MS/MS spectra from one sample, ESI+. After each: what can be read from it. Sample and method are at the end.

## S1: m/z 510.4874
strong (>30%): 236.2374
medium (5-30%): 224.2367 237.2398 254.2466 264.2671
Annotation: Likely the lipid Cer 32:1;O2 (C32H63NO3, [M+H]+). (p = 0.84). Elutes at 8.9 min.

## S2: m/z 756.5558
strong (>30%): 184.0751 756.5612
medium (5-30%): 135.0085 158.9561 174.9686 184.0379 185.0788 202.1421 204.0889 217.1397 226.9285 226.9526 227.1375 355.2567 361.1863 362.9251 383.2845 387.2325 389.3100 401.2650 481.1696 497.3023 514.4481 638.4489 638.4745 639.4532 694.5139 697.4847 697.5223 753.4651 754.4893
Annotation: Losses from the precursor: C3H9N to 697.4847. Ion formula probably C42H79NO8P+. (p = 0.59). Elutes at 8.2 min.

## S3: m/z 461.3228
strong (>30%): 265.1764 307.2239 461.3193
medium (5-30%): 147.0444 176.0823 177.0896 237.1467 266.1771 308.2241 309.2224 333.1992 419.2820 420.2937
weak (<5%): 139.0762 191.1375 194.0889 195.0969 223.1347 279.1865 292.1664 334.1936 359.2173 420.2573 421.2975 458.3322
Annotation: Ion formula probably C26H46NaO5+. This ion alone may not settle the call. (p = 0.54). Elutes at 8.1 min.

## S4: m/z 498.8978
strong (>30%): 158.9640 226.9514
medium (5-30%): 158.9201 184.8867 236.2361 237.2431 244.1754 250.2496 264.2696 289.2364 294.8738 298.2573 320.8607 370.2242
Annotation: Reads as inorganic or metal-containing ion. (p = 0.80). Elutes at 8.7 min.

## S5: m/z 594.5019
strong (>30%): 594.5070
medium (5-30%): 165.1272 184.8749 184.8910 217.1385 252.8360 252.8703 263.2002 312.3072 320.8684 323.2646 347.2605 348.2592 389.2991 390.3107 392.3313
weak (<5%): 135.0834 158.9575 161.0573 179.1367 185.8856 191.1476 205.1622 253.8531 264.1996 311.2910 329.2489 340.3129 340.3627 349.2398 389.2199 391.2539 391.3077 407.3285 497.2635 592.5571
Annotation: Ion formula probably C34H69NNaO5+. This ion alone may not settle the call. Elutes at 8.8 min.

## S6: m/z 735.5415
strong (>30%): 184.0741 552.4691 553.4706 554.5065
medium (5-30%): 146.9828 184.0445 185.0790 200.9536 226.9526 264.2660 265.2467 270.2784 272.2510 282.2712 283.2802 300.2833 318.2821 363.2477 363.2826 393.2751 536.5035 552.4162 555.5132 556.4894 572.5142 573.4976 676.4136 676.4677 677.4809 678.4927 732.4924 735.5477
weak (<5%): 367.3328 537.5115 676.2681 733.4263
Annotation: Losses from the precursor: C3H9N to 676.4677. Ion formula probably C42H76N2O6P+. (p = 0.59). Elutes at 8.2 min.

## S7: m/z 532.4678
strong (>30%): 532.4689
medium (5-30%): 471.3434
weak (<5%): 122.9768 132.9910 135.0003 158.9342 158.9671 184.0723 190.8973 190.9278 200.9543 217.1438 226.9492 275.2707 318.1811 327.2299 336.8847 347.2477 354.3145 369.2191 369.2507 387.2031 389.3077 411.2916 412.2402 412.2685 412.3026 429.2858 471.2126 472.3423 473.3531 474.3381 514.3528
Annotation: Ion formula probably C34H62NO3+. A better scan would help confirm this. Elutes at 8.9 min.

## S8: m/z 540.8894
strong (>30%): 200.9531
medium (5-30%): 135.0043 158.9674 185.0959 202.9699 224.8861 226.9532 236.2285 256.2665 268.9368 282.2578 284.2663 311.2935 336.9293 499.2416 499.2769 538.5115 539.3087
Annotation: Reads as inorganic or metal-containing ion. (p = 0.80). Elutes at 8.7 min.

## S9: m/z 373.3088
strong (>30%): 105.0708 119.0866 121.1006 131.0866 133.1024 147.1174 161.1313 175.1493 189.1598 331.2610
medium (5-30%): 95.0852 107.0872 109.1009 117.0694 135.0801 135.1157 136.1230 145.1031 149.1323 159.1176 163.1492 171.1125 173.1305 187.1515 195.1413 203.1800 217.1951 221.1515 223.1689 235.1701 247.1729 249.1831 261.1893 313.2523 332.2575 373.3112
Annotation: Losses from the precursor: C3H6 to 331.2610. A weak lead: FA 22:5 ester of isopropanol, C25H40O2, [M+H]+. (p = 0.62). Elutes at 8.4 min.

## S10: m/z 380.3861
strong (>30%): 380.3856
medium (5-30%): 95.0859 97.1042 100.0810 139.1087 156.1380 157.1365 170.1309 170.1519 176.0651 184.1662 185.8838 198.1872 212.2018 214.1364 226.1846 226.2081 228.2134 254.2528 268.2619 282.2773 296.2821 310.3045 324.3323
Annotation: C25H50NO+; most likely C25H49NO as [M+H]+. No structure assigned. Elutes at 8.6 min.

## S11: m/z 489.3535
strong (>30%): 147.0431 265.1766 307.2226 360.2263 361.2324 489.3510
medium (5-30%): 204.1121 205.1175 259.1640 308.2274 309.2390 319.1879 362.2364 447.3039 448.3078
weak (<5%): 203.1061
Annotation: Ion formula probably C28H50NaO5+. The call may need more than this one scan. (p = 0.59). Elutes at 8.5 min.

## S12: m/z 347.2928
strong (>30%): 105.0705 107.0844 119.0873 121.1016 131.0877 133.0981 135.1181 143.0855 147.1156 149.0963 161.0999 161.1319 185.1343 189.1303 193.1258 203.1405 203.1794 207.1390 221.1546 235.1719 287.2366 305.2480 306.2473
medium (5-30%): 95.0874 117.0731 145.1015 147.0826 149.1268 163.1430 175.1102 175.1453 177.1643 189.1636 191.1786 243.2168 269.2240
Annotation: Losses from the precursor: C3H6 to 305.2480. A weak lead: FA 20:4 ester of isopropanol, C23H38O2, [M+H]+. (p = 0.54). Elutes at 8.3 min.

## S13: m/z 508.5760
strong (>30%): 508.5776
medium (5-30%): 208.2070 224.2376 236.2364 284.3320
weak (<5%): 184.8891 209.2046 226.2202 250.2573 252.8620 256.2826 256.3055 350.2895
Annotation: Ion formula probably C35H74N+. A better scan would help confirm this. Elutes at 8.6 min.

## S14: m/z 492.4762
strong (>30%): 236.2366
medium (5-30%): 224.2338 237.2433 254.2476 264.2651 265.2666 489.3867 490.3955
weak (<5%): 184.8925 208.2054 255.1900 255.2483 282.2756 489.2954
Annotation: A weak lead: Cer 32:1;O2, C32H63NO3, [M+H-H2O]+. This ion alone may not settle the call. (p = 0.53). Elutes at 8.9 min.

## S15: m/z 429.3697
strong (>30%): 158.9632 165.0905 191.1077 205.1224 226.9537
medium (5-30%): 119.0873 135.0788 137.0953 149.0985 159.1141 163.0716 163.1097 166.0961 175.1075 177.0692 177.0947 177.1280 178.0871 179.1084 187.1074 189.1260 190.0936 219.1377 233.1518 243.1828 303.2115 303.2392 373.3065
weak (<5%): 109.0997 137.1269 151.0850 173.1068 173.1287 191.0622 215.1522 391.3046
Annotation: Ion formula probably C29H49O2+. (p = 0.78). Elutes at 8.8 min.

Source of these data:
Source given for the study: animalia
Mass spectrometer: maXis
Preparation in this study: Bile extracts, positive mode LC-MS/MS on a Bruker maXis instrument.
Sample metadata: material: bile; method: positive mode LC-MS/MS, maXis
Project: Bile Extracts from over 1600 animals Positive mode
